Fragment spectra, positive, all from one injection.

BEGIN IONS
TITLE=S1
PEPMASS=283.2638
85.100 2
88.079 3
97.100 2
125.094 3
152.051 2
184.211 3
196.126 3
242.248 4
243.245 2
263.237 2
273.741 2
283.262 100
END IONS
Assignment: Tentative composition C18H35O2+. May be an in-source fragment. RT 7.5 min.

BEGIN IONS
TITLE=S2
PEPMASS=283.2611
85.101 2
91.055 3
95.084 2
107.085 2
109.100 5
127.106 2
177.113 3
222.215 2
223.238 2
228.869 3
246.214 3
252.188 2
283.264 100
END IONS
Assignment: Tentative composition C18H35O2+. This scan alone may not settle the call. RT 7.5 min.

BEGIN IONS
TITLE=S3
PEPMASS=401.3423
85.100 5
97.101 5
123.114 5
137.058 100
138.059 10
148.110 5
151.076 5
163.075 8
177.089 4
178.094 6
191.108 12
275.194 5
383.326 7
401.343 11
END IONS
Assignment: Ion C27H45O2+, likely [M+H]+ of C27H44O2; structure open. RT 7.5 min.

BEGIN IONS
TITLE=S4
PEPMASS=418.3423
102.070 8
117.053 7
137.060 7 C8H9O2+
147.118 8
177.096 13
194.170 8
287.700 7
400.333 100 C25H42N3O+ loss of H2O
401.334 34
401.397 7
402.339 8
403.300 7
416.298 7
418.348 13
END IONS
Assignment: Tentative composition C25H44N3O2+. Confidence 0.60. RT 7.5 min.

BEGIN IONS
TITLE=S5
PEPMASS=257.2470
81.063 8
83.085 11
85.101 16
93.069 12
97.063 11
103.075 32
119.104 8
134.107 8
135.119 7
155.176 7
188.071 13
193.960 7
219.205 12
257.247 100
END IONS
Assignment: Ion formula C16H33O2+; adduct and structure open. RT 7.5 min.

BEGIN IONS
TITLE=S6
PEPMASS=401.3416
111.119 5
125.132 4 C9H17+
137.059 100 C8H9O2+
138.064 17
163.076 5 C10H11O2+
177.089 27
178.095 8
191.108 7
283.267 6
291.230 4 C19H31O2+ loss of C8H14
381.324 5
383.330 6 C27H43O+ loss of H2O
399.317 6
401.337 15 precursor
END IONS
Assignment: Ion C27H45O2+, likely [M+H]+ of C27H44O2; structure open. This scan alone may not settle the call. Confidence 0.76. RT 7.5 min.
Chance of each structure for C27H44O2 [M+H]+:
2,8-dimethyl-2-(4,8,12-trimethyltridecyl)chromen-6-ol, Cc1cc(O)cc2c1OC(C)(CCCC(C)CCCC(C)CCCC(C)C)C=C2 11%
CC(=CCCC(C)CCCC1(C)CCc2cc(O)cc(C)c2O1)CCCC(C)C 10%
CC(=CCCC1(C)CCc2cc(O)cc(C)c2O1)CCCC(C)CCCC(C)C 7%
CC(C)=CCCC(C)CCCC(C)CCCC1(C)CCc2cc(O)cc(C)c2O1 4%
not listed 68%

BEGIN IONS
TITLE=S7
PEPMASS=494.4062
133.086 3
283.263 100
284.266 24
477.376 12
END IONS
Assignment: Ion formula C26H56NO7+; adduct and structure open. Much of the strong signal is not assigned to this ion. RT 7.5 min.

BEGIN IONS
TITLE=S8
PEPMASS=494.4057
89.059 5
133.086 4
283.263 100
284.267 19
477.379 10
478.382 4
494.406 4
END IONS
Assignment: Ion formula C26H56NO7+; adduct and structure open. Much of the strong signal is not assigned to this ion. RT 7.6 min.

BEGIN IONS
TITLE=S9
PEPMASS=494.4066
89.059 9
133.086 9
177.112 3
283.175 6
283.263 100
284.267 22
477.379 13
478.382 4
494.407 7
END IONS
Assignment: Ion formula C26H56NO7+; adduct and structure open. Much of the strong signal is not assigned to this ion. RT 7.6 min.

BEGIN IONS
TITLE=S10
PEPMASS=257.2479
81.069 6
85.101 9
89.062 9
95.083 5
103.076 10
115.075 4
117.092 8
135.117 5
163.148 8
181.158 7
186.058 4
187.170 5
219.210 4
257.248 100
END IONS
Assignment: Ion formula C16H33O2+; adduct and structure open. RT 7.6 min.

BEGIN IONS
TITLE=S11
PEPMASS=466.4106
85.101 5 C6H13+
89.059 26
133.085 16
151.096 3
177.112 6
239.149 25 C10H23O6+
449.384 100 C25H53O6+ loss of NH3
450.386 26
451.395 4
466.409 11 precursor
END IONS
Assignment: [M+NH4]+ of C25H52O6; a weak lead is CCCCCCCCCCCCCCCOCCOCCOCCOCCOCCO or something close to it. Confidence 0.58. RT 7.6 min.
Chance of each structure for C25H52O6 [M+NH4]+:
CCCCCCCCCCCCCCCOCCOCCOCCOCCOCCO 58%
not listed 42%

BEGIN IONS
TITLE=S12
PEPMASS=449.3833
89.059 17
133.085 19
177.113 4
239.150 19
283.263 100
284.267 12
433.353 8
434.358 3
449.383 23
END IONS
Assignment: Ion formula C25H53O6+; adduct and structure open. Much of the strong signal is not assigned to this ion. RT 7.6 min.

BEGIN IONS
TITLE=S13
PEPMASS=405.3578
85.100 9 C6H13+
89.060 48
99.116 6
107.069 8 C4H11O3+
127.145 4
133.085 29
151.099 4
169.197 4
177.111 11
195.123 51 C8H19O5+
283.263 100
284.268 16
389.324 6 C22H45O5+ loss of CH4
405.357 58 precursor
END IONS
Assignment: Tentative composition C23H49O5+. Confidence 0.82. RT 7.6 min.

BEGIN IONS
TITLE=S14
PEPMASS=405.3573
85.101 6 C6H13+
89.059 75
107.070 4 C4H11O3+
133.086 40
135.091 4
151.097 5
177.110 17
178.117 5
195.121 87 C8H19O5+
283.263 100
284.267 17
299.296 12 C19H39O2+ loss of C4H10O3
389.323 5
405.356 82 precursor
END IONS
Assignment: Ion C23H49O5+, likely [M+H]+ of C23H48O5; structure open. This scan alone may not settle the call. Confidence 0.75. RT 7.6 min.
Chance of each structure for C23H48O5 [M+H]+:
2-[2-[2-(2-pentadecoxyethoxy)ethoxy]ethoxy]ethanol, CCCCCCCCCCCCCCCOCCOCCOCCOCCO 37%
CC(C)CCCC(C)CCCC(C)CCOCCOCCOCCOCCO 3%
not listed 60%

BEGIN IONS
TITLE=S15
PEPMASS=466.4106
85.101 5 C6H13+
89.059 17
133.084 16
177.110 4
239.147 24 C10H23O6+
299.297 3
449.383 100 C25H53O6+ loss of NH3
450.389 19
466.406 9 precursor
END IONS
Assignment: Tentative composition C25H56NO6+. Another ion of the same compound would help confirm this. Confidence 0.71. RT 7.6 min.

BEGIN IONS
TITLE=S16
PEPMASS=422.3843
85.102 4
89.059 26
133.085 19
137.057 6
151.097 6 C6H15O4+
177.092 4
177.111 5
195.123 28 C8H19O5+
299.298 6
343.326 4
405.357 100 C23H49O5+ loss of NH3
406.361 27
END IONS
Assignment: [M+NH4]+ of C23H48O5; a weak lead is 2-[2-[2-(2-pentadecoxyethoxy)ethoxy]ethoxy]ethanol, CCCCCCCCCCCCCCCOCCOCCOCCOCCO or something close to it. Class: Organooxygen compounds. Confidence 0.64. RT 7.6 min.
Chance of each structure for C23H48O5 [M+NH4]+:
2-[2-[2-(2-pentadecoxyethoxy)ethoxy]ethoxy]ethanol, CCCCCCCCCCCCCCCOCCOCCOCCOCCO 64%
not listed 36%

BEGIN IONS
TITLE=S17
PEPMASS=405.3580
85.100 8 C6H13+
89.059 77
95.085 5 C7H11+
107.067 4
133.086 37
151.097 11
155.179 5 C11H23+
169.196 5 C12H25+
177.111 15
195.122 68 C8H19O5+
211.256 5
283.263 100
284.265 15
405.357 91 precursor
END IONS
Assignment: Tentative composition C23H49O5+. Confidence 0.82. RT 7.7 min.

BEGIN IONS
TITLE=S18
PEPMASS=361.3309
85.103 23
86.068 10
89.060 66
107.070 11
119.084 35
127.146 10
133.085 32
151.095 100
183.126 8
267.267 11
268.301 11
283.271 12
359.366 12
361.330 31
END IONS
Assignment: Ion formula C21H45O4+; adduct and structure open. This scan alone may not settle the call. RT 7.7 min.

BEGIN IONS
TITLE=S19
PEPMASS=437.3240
95.082 2
98.984 29
109.102 2 C8H13+
116.977 2
151.153 2
189.157 2
239.165 2 C14H23O3+ loss of C10H23NaO2
283.262 2 C18H35O2+ loss of C6H11NaO3
303.136 2
326.305 2
376.307 2
417.350 2
435.298 3
437.323 100 precursor
END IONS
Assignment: Tentative composition C24H46NaO5+. Another ion of the same compound would help confirm this. Confidence 0.56. RT 7.7 min.

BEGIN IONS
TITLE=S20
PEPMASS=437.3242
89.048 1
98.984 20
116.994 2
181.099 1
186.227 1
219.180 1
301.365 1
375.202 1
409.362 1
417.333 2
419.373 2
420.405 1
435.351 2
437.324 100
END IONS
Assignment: Tentative composition C24H46NaO5+. Another ion of the same compound would help confirm this. Confidence 0.60. RT 7.7 min.

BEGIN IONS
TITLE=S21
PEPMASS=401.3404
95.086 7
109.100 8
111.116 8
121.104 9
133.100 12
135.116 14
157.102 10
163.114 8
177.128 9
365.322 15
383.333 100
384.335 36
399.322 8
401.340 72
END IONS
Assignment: Ion formula C27H45O2+; adduct and structure open. This scan alone may not settle the call. RT 7.7 min.

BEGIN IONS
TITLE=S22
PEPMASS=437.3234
95.083 2
98.984 31
109.102 3 C8H13+
279.170 2
291.184 2
299.172 2
336.320 2
362.319 2
377.332 2
399.332 2
407.903 2
417.336 3
417.754 2
437.324 100 precursor
END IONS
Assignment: Tentative composition C24H46NaO5+. Another ion of the same compound would help confirm this. Confidence 0.67. RT 7.7 min.

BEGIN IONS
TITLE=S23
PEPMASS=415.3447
122.086 5
135.116 7 C10H15+
149.131 5 C11H17+
177.063 5
219.209 5 C16H27+ loss of C8H20O5
245.155 5
255.208 5
309.277 100 C20H37O2+ loss of C4H10O3
310.284 7
395.340 14
396.344 8
397.342 10
397.712 5
405.168 5
END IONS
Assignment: Ion C24H47O5+, likely [M+H]+ of C24H46O5; structure open. Class: Fatty Acyls. This scan alone may not settle the call. Confidence 0.85. RT 7.7 min.
Chance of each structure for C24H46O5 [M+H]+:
2-[2-(2-hydroxyethoxy)ethoxy]ethyl (Z)-octadec-9-enoate, CCCCCCCCC=CCCCCCCCC(=O)OCCOCCOCCO 48%
not listed 52%

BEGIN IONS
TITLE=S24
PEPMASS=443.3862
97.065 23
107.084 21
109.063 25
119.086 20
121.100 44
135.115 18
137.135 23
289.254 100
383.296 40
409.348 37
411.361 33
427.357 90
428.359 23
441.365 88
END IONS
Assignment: Tentative composition C30H51O2+. RT 7.8 min.

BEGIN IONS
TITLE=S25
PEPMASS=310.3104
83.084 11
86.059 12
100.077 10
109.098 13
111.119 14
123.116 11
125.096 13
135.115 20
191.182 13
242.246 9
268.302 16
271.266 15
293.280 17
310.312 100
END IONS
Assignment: Ion formula C20H40NO+; adduct and structure open. This scan alone may not settle the call. RT 7.8 min.

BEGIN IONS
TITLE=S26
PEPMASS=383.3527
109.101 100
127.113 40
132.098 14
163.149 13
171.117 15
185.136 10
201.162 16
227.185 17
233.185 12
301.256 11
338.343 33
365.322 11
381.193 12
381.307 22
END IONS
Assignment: Tentative composition C24H47O3+. RT 7.8 min.

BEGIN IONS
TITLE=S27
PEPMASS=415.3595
83.085 6 C6H11+
95.087 7
111.115 6
137.132 5 C10H17+
151.076 100 C9H11O2+
152.079 10
176.082 6
177.089 5
191.105 28
205.122 6 C13H17O2+
309.282 17
310.280 4
413.340 5
415.359 12 precursor
END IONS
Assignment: Tentative composition C28H47O2+. This scan alone may not settle the call. Confidence 0.74. RT 7.8 min.

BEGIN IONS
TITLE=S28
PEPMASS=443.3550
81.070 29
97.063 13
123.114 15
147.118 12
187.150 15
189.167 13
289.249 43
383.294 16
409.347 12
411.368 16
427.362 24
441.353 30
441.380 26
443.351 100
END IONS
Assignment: Tentative composition C29H47O3+. This scan alone may not settle the call. Much of the strong signal is not assigned to this ion. RT 7.8 min.

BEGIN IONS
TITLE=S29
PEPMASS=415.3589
107.087 3
109.101 4
125.134 6
151.075 100 C9H11O2+
152.078 12
165.090 5 C10H13O2+
176.086 4
177.090 5 C11H13O2+
191.106 24 C12H15O2+
219.139 3
273.224 5
309.278 4 C20H37O2+ loss of C8H10
415.363 5
END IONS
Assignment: Tentative composition C28H47O2+. Confidence 0.87. RT 7.8 min.
Chance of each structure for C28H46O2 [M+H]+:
CC(C)=CCCC(C)CCCC(C)CCCC1(C)CCc2cc(O)c(C)c(C)c2O1 28%
CC(C)=CCCC(C)CCCC(C)CCCC1(C)CCc2c(C)c(O)cc(C)c2O1 13%
not listed 59%

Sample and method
Source: Homo sapiens
MS platform: maXis
Study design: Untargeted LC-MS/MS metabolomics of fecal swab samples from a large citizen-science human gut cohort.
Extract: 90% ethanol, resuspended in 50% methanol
Material: feces
Study: AmericanGut3K dataset
Tags: Fecal
MassIVE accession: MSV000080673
